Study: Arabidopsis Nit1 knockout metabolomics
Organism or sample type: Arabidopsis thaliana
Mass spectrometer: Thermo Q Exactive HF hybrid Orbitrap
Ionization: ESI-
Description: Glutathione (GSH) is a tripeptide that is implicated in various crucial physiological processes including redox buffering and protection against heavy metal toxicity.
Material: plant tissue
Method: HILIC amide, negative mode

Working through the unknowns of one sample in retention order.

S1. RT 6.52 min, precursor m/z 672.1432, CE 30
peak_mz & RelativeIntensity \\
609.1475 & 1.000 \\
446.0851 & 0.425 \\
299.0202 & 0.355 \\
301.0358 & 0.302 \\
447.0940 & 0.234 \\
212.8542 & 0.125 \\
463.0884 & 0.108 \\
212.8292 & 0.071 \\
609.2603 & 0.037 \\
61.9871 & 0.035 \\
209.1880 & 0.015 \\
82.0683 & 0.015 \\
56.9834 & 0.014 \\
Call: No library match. Formula candidates: C38H27NO9P-, score 0.12.

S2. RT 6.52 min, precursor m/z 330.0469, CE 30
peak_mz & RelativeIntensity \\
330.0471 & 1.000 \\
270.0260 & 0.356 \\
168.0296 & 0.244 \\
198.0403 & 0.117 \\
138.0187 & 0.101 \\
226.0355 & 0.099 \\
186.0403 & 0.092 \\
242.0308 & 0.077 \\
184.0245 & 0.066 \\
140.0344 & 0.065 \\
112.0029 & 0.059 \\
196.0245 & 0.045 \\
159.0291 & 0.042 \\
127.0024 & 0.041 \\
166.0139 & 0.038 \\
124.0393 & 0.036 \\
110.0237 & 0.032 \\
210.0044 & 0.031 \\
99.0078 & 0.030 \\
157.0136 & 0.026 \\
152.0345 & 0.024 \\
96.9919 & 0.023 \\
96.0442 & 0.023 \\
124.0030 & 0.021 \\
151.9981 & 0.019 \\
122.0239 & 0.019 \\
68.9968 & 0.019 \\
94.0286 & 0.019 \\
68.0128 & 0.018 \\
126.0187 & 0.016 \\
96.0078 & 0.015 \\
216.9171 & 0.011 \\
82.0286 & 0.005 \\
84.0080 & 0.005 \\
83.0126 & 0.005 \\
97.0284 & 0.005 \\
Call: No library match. No confident formula. By mass alone: 140.0344 C6H6NO3-, 127.0024 C5H3O4-, 112.0029 C4H2NO3-, 110.0237 C5H4NO2-, 99.0078 C4H3O3-, 68.0128 C3H2NO-.

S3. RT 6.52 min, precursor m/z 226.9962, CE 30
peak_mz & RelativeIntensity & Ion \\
99.0076 & 1.000 & C4H3O3- \\
112.9869 & 0.865 & C4HO4- \\
111.0077 & 0.405 & C5H3O3- \\
173.0085 & 0.315 & C6H5O6- (H3ClO lost) \\
129.0184 & 0.255 & C5H5O4- (CH3ClO3 lost) \\
71.0125 & 0.170 & C3H3O2- \\
226.9964 & 0.154 & precursor \\
85.0283 & 0.133 & C4H5O2- \\
57.0332 & 0.128 & C3H5O- \\
142.9977 & 0.117 & C5H3O5- (CH5ClO2 lost) \\
83.0126 & 0.117 & C4H3O2- \\
73.0283 & 0.056 & C3H5O2- \\
191.0197 & 0.033 &  \\
208.9849 & 0.019 &  \\
115.0030 & 0.019 &  \\
101.0232 & 0.017 &  \\
87.0079 & 0.015 &  \\
68.9969 & 0.013 &  \\
59.0127 & 0.012 &  \\
145.0148 & 0.011 &  \\
Call: C6H8ClO7-; most likely C6H9ClO7 as [M-H]-. No structure assigned. Estimated probability 0.81.
Candidates, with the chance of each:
- O=C1OC(C(O)CO)C2(O)OC12O as [M+Cl]-: 8%
- 5-[(1S)-1,2-dihydroxyethyl]-4-hydroperoxyoxolane-2,3-dione, O=C1OC(C(O)CO)C(OO)C1=O as [M+Cl]-: 7%
- 5-[(1S)-1,2-dihydroxyethyl]-3,3-dihydroxyoxolane-2,4-dione, O=C1OC(C(O)CO)C(=O)C1(O)O as [M+Cl]-: 6%
- O=C(O)C(O)C(O)C(Cl)C(O)C(=O)O as [M-H]- (in silico): 4%
- not listed: 75%
